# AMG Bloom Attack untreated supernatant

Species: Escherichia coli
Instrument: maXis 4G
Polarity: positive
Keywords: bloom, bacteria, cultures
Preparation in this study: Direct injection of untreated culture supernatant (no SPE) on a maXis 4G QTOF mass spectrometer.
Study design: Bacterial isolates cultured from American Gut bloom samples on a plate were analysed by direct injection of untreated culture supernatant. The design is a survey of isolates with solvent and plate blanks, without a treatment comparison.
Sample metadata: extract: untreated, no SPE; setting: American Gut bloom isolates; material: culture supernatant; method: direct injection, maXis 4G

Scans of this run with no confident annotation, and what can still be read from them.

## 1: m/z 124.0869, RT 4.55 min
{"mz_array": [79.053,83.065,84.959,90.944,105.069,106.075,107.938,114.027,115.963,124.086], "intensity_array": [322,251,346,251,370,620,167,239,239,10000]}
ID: Ion formula C6H10N3+; adduct and structure open. This scan alone may not settle the call.

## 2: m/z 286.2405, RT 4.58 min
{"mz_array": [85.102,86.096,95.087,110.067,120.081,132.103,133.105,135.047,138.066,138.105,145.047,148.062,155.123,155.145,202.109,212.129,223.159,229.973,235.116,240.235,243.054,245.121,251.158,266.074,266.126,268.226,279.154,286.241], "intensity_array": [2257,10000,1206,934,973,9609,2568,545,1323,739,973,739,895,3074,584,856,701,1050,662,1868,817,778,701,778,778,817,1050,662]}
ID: C16H32NO3+; most likely C16H31NO3 as [M+H]+. No structure assigned. This scan alone may not settle the call.
Possible structures for C16H31NO3 [M+H]+ (probability): Leu-C10:0, CCCCCCCCCC(=O)NC(CC(C)C)C(=O)O 0.30 | 2-(decanoylamino)hexanoic acid, CCCCCCCCCC(=O)NC(CCCC)C(=O)O 0.09 | 2-(decanoylamino)-3-methylpentanoic acid, CCCCCCCCCC(=O)NC(C(=O)O)C(C)CC (in silico) 0.04 | none of these 0.57
Peak formulas, by exact mass: m/z 85.102 C6H13+ | m/z 86.096 C5H12N+ | m/z 120.081 C8H10N+ | m/z 132.103 C6H14NO2+ | m/z 268.226 C16H30NO2+ loss of H2O | m/z 286.241 precursor

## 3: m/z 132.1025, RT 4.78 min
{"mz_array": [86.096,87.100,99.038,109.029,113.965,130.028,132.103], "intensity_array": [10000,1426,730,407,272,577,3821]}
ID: Tentatively Leucine, CC(C)CC(N)C(=O)O or a related isomer (C6H13NO2, [M+H]+).
Possible structures for C6H13NO2 [M+H]+ (probability): Leucine, CC(C)CC(N)C(=O)O 0.61 | Isoleucine, CCC(C)C(N)C(=O)O 0.07 | none of these 0.32
Peak formulas, by exact mass: m/z 86.096 C5H12N+ loss of CH2O2 | m/z 132.103 precursor

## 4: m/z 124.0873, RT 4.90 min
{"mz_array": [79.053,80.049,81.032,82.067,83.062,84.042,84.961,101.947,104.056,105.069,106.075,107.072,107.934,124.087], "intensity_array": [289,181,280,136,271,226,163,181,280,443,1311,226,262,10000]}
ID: Ion formula C6H10N3+; adduct and structure open. This scan alone may not settle the call.

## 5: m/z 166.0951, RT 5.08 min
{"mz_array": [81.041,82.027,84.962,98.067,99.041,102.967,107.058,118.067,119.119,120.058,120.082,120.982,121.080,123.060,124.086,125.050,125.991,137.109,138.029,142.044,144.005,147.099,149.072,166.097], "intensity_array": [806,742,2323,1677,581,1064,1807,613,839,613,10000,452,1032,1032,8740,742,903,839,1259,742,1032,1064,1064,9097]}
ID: No formula scored well. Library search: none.

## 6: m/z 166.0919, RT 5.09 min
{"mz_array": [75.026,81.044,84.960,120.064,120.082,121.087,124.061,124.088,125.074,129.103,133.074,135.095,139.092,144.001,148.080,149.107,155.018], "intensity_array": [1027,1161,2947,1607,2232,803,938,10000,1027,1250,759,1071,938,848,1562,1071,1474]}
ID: No formula scored well. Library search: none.

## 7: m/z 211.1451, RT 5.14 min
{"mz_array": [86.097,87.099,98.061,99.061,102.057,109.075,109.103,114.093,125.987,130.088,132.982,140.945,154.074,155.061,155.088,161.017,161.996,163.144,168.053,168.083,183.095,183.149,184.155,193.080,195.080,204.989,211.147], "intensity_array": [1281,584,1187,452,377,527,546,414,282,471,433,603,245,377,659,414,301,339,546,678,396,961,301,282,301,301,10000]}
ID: Low-mass fragments fit 163.144 C7H19N2O2+, 86.097 C5H12N+. Commonly read as 86.097 (leucine or isoleucine immonium), though other structures fit. Ranked ion formulas (unconfirmed): C11H19N2O2+ (30% of fragment height). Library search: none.

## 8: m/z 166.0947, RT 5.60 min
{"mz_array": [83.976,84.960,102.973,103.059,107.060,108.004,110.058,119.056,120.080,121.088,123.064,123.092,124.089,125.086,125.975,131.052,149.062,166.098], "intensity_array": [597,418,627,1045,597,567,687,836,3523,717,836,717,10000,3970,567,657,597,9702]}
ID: No formula scored well. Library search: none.

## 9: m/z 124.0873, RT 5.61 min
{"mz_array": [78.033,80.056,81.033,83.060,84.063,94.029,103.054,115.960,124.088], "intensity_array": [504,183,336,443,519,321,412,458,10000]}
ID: Ion formula probably C6H10N3+.

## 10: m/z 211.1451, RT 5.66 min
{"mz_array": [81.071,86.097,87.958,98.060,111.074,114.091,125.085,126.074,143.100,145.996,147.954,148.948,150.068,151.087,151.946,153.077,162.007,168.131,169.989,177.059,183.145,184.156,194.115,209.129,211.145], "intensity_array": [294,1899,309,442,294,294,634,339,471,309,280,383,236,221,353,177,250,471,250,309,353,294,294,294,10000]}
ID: C11H19N2O2+; most likely C11H18N2O2 as [M+H]+. No structure assigned.

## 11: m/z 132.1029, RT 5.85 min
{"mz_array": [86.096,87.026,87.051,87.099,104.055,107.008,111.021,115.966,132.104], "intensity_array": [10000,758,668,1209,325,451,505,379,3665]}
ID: Tentatively Leucine, CC(C)CC(N)C(=O)O or a related isomer (C6H13NO2, [M+H]+). Likely class: Carboxylic acids and derivatives. This scan alone may not settle the call.
Possible structures for C6H13NO2 [M+H]+ (probability): Leucine, CC(C)CC(N)C(=O)O 0.60 | Isoleucine, CCC(C)C(N)C(=O)O 0.05 | none of these 0.35
Peak formulas, by exact mass: m/z 86.096 C5H12N+ loss of CH2O2 | m/z 132.104 precursor

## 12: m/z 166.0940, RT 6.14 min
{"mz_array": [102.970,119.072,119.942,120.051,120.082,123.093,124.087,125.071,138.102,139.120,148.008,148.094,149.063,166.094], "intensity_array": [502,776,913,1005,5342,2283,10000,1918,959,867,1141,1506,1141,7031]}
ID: Precursor loses C2H6O to 120.051. No formula scored well. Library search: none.

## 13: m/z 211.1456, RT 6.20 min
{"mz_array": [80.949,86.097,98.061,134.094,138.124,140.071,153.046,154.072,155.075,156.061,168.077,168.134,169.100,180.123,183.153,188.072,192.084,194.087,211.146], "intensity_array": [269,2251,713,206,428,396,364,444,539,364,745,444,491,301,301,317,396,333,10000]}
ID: C11H19N2O2+; most likely C11H18N2O2 as [M+H]+. No structure assigned.

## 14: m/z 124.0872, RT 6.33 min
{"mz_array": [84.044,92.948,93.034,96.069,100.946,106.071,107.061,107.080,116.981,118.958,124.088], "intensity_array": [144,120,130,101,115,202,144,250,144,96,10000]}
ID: C6H10N3+; most likely C6H9N3 as [M+H]+. No structure assigned.

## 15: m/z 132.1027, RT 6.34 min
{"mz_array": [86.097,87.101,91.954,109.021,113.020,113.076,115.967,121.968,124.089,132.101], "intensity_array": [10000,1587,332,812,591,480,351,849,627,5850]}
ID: Tentatively Leucine, CC(C)CC(N)C(=O)O or a related isomer (C6H13NO2, [M+H]+). This scan alone may not settle the call.
Possible structures for C6H13NO2 [M+H]+ (probability): Leucine, CC(C)CC(N)C(=O)O 0.66 | Isoleucine, CCC(C)C(N)C(=O)O 0.04 | none of these 0.30
Peak formulas, by exact mass: m/z 86.097 C5H12N+ loss of CH2O2 | m/z 132.101 precursor

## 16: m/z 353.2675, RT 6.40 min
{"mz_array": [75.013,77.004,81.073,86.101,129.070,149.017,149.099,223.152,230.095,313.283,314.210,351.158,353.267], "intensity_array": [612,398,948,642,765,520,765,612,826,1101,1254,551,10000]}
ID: Ion formula C19H38NaO4+; adduct and structure open. Another ion of the same compound would help confirm this.

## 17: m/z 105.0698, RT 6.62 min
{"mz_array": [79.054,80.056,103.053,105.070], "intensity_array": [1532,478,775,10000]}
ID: Ion formula probably C8H9+.
Possible structures for C8H10O [M+H-H2O]+ (probability): 1-Phenylethanol, CC(O)c1ccccc1 0.24 | 1-ethenylcyclohexa-2,4-dien-1-ol, C=CC1(O)C=CC=CC1 0.11 | 4-Methylbenzyl alcohol, Cc1ccc(CO)cc1 0.04 | 3-methylbenzyl alcohol, Cc1cccc(CO)c1 0.04 | 2-Methylbenzyl alcohol, Cc1ccccc1CO 0.03 | none of these 0.54
Peak formulas, by exact mass: m/z 79.054 C6H7+ loss of C2H2 | m/z 105.070 precursor

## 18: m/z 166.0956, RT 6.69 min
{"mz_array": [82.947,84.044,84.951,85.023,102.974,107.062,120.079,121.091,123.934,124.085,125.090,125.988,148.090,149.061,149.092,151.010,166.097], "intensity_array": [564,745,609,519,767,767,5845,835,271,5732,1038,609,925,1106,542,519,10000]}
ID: Precursor loses C2H2O to 124.085. Low-mass fragments fit 149.092 C5H13N2O3+. No formula scored well. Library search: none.

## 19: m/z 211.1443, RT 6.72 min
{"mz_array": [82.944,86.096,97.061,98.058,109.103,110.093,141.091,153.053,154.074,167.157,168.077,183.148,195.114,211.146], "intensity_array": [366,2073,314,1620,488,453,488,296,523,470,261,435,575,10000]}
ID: C11H19N2O2+; most likely C11H18N2O2 as [M+H]+. No structure assigned. Likely class: Carboxylic acids and derivatives.
Possible structures for C11H18N2O2 [M+H]+ (probability): Cyclo(proline-leucine), CC(C)CC1NC(=O)C2CCCN2C1=O 0.08 | CCCCC1NC(=O)C2CCCN2C1=O 0.06 | none of these 0.86
Peak formulas, by exact mass: m/z 86.096 C5H12N+ | m/z 109.103 C8H13+ | m/z 141.091 C8H13O2+ loss of C3H6N2 | m/z 154.074 C7H10N2O2+• | m/z 183.148 C10H19N2O+ loss of CO | m/z 195.114 C10H15N2O2+ loss of CH4 | m/z 211.146 precursor
